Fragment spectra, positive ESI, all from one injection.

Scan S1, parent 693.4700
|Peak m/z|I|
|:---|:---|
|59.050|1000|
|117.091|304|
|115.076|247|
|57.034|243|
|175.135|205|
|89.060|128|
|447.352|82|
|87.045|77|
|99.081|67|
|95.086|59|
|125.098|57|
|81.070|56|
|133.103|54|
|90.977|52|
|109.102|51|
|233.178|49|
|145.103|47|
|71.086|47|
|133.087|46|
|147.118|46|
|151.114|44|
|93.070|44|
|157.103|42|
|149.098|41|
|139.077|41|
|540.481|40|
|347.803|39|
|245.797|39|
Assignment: Low-mass fragments fit 109.102 C8H13+, 95.086 C7H11+, 89.060 C4H9O2+, 87.045 C4H7O2+, 81.070 C6H9+, 59.050 C3H7O+, 57.034 C3H5O+. Retention 5.9 min.

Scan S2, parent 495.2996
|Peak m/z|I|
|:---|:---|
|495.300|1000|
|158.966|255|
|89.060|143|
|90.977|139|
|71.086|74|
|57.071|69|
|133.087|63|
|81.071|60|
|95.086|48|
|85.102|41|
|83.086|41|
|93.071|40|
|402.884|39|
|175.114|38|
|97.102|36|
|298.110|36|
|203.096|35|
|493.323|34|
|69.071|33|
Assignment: The ion is C29H45NaO3P+. This ion alone may not settle the call. Retention 5.9 min.

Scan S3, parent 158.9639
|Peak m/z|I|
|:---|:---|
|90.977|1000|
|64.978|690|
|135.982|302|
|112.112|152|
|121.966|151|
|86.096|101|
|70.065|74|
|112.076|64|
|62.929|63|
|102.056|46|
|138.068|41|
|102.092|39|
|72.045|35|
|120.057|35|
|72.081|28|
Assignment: Reads as inorganic or metal-containing ion. (p = 0.80). Retention 5.9 min.

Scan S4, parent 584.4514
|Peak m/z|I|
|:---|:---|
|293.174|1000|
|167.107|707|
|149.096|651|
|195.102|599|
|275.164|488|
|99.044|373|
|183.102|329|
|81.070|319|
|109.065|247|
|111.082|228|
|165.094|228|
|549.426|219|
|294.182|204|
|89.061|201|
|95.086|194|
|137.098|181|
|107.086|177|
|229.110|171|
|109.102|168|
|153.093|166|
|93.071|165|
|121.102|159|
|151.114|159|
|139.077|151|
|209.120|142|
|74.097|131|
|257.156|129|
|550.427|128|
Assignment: Tentative composition C33H62NO7+. (p = 0.58). Retention 5.9 min.
Fragment ions: m/z 74.097 C4H12N+ | m/z 81.070 C6H9+ | m/z 93.071 C7H9+ | m/z 95.086 C7H11+ | m/z 99.044 C5H7O2+ | m/z 107.086 C8H11+ | m/z 109.065 C7H9O+ | m/z 109.102 C8H13+ | m/z 111.082 C7H11O+ | m/z 121.102 C9H13+ | m/z 149.096 C10H13O+ | m/z 167.107 C10H15O2+ | m/z 183.102 C10H15O3+ | m/z 195.102 C11H15O3+ | m/z 275.164 C17H23O3+ | m/z 293.174 C17H25O4+

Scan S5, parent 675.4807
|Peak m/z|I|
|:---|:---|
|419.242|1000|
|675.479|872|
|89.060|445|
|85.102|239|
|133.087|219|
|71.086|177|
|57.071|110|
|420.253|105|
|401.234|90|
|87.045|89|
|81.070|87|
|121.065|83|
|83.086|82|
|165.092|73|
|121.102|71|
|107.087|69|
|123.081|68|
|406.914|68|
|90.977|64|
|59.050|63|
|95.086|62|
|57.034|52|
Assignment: Tentative composition C35H67N2O10+. This ion alone may not settle the call. (p = 0.57). Retention 5.9 min.
Fragment ions: m/z 57.034 C3H5O+ | m/z 57.071 C4H9+ | m/z 59.050 C3H7O+ | m/z 71.086 C5H11+ | m/z 81.070 C6H9+ | m/z 83.086 C6H11+ | m/z 85.102 C6H13+ | m/z 87.045 C4H7O2+ | m/z 95.086 C7H11+ | m/z 121.065 C8H9O+ | m/z 121.102 C9H13+ | m/z 123.081 C8H11O+ | m/z 165.092 C10H13O2+ | m/z 419.242 C19H35N2O8+ | m/z 675.479 precursor

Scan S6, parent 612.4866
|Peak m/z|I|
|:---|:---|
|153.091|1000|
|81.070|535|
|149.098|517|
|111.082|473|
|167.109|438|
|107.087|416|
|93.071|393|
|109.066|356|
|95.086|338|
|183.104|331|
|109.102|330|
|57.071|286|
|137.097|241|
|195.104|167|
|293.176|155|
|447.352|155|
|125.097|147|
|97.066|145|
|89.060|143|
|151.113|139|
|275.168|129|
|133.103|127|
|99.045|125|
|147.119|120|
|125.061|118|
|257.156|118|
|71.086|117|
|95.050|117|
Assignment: Tentative composition C35H66NO7+. This scan alone may not settle the call. (p = 0.90). Retention 6.0 min.
Fragment ions: m/z 57.071 C4H9+ | m/z 71.086 C5H11+ | m/z 81.070 C6H9+ | m/z 93.071 C7H9+ | m/z 95.050 C6H7O+ | m/z 95.086 C7H11+ | m/z 97.066 C6H9O+ | m/z 99.045 C5H7O2+ | m/z 107.087 C8H11+ | m/z 109.066 C7H9O+ | m/z 109.102 C8H13+ | m/z 111.082 C7H11O+ | m/z 125.061 C7H9O2+ | m/z 133.103 C10H13+ | m/z 137.097 C9H13O+ | m/z 151.113 C10H15O+ | m/z 153.091 C9H13O2+ | m/z 257.156 C17H21O2+ | m/z 293.176 C17H25O4+

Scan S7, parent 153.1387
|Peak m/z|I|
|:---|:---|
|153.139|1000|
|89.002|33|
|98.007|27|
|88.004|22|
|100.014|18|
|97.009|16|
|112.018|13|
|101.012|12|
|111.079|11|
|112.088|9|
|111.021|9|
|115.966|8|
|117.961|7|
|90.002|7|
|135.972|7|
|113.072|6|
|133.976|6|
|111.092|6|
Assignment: The ion is C9H17N2+. This ion alone may not settle the call. Retention 6.0 min.

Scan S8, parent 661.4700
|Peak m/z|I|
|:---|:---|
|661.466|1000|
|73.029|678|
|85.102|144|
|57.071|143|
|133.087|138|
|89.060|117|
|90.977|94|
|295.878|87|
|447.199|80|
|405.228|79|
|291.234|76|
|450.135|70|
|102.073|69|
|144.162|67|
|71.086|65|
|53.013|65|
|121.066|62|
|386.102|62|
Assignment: Low-mass fragments fit 89.060 C4H9O2+, 85.102 C6H13+, 73.029 C3H5O2+, 71.086 C5H11+, 57.071 C4H9+, 53.013 C2HN2+. Commonly read as 89.060 (polyethylene glycol unit), though other structures fit. Retention 6.0 min.

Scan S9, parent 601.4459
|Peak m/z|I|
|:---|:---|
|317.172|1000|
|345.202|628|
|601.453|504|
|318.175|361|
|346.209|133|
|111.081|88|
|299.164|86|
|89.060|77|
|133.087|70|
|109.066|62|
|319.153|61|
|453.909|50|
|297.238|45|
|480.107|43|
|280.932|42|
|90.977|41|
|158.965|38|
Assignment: Low-mass fragments fit 109.066 C7H9O+, 89.060 C4H9O2+. Retention 6.0 min.

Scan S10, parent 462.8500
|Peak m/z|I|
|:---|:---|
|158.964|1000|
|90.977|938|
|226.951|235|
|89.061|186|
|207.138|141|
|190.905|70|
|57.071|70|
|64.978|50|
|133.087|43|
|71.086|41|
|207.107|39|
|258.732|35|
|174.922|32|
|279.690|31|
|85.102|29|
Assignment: Probably not a sample metabolite as such: salt cluster ion, C4H8O10Cl2Na6K+. (p = 0.87). Retention 6.0 min.

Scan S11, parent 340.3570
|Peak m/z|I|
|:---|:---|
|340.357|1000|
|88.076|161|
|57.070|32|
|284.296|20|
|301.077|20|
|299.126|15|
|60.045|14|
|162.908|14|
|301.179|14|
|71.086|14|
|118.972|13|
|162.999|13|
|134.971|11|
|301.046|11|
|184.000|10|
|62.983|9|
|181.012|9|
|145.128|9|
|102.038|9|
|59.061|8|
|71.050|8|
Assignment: Tentative composition C22H46NO+. (p = 0.86). Retention 6.1 min.
Fragment ions: m/z 57.070 C4H9+ | m/z 60.045 C2H6NO+ | m/z 71.050 C4H7O+ | m/z 71.086 C5H11+ | m/z 88.076 C4H10NO+ | m/z 284.296 C18H38NO+ | m/z 340.357 precursor

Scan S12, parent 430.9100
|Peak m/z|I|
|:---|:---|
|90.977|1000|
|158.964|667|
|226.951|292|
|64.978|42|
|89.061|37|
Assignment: Reads as inorganic or metal-containing ion. (p = 0.80). Retention 6.1 min.

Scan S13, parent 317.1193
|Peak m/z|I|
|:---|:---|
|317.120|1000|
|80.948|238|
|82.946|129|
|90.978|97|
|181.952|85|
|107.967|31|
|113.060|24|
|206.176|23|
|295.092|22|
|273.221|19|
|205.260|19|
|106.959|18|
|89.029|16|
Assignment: Tentative composition C12H22NaO8+. This ion alone may not settle the call. Retention 6.1 min.

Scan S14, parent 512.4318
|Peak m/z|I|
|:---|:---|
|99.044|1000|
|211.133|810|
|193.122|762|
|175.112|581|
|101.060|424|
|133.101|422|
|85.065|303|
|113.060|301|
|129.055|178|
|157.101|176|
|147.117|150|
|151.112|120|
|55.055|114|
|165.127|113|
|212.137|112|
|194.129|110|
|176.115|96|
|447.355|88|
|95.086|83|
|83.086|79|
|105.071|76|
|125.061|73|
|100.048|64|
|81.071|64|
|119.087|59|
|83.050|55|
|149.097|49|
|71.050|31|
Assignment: C30H58NO5+; most likely C30H54O5 as [M+NH4]+. No structure assigned. (p = 0.77). Retention 6.1 min.
Fragment ions: m/z 55.055 C4H7+ | m/z 81.071 C6H9+ | m/z 83.050 C5H7O+ | m/z 83.086 C6H11+ | m/z 85.065 C5H9O+ | m/z 95.086 C7H11+ | m/z 99.044 C5H7O2+ | m/z 101.060 C5H9O2+ | m/z 105.071 C8H9+ | m/z 113.060 C6H9O2+ | m/z 125.061 C7H9O2+ | m/z 129.055 C6H9O3+ | m/z 133.101 C10H13+ | m/z 147.117 C11H15+ | m/z 149.097 C10H13O+ | m/z 151.112 C10H15O+ | m/z 157.101 C12H13+ | m/z 165.127 C11H17O+ | m/z 175.112 C12H15O+ | m/z 193.122 C12H17O2+ | m/z 211.133 C12H19O3+

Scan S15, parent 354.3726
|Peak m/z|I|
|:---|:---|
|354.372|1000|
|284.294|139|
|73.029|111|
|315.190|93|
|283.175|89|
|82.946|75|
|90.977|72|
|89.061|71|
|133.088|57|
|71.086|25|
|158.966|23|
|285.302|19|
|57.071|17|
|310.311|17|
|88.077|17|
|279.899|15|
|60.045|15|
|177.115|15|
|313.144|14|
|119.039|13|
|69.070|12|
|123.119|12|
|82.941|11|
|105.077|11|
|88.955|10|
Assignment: Tentative composition C23H48NO+. This scan alone may not settle the call. Retention 6.1 min.

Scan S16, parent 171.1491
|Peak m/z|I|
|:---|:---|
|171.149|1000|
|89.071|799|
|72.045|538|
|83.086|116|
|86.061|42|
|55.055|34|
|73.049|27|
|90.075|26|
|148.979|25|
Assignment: C9H19N2O+; most likely C9H18N2O as [M+H]+. No structure assigned. (p = 0.89). Retention 6.1 min.
Fragment ions: m/z 55.055 C4H7+ | m/z 72.045 C3H6NO+ | m/z 83.086 C6H11+ | m/z 86.061 C4H8NO+ | m/z 89.071 C3H9N2O+ | m/z 171.149 precursor
Chance of each structure for C9H18N2O [M+H]+: 3-Cyclohexyl-1,1-dimethylurea, CN(C)C(=O)NC1CCCCC1, p=0.28 | something else, p=0.72

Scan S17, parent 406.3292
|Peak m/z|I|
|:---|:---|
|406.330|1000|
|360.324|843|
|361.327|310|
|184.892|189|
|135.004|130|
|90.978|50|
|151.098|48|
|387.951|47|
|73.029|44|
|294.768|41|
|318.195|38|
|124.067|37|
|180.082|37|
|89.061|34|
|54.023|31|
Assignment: Tentative composition C23H45NNaO3+. This ion alone may not settle the call. (p = 0.60). Retention 6.1 min.
Fragment ions: m/z 73.029 C3H5O2+ | m/z 360.324 C22H43NNaO+ | m/z 406.330 precursor

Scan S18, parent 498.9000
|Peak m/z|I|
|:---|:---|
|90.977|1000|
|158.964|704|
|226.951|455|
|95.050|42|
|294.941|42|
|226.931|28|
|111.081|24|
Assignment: Probably not a sample metabolite as such: salt cluster ion, C7H3O10F6Na6+. (p = 0.96). Retention 6.1 min.

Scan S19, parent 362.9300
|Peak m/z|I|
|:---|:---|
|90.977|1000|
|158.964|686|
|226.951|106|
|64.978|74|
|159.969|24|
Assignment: Probably not a sample metabolite as such: salt cluster ion, C2H9O10SNa6+. (p = 0.97). Retention 6.1 min.

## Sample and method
Organism: Homo sapiens
MS platform: Q Exactive
Preparation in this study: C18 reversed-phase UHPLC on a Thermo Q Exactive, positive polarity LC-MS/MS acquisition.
Material: feces
Method: C18 RP-UHPLC, positive mode, Q Exactive
Project: ONR HumanStudy
Accession: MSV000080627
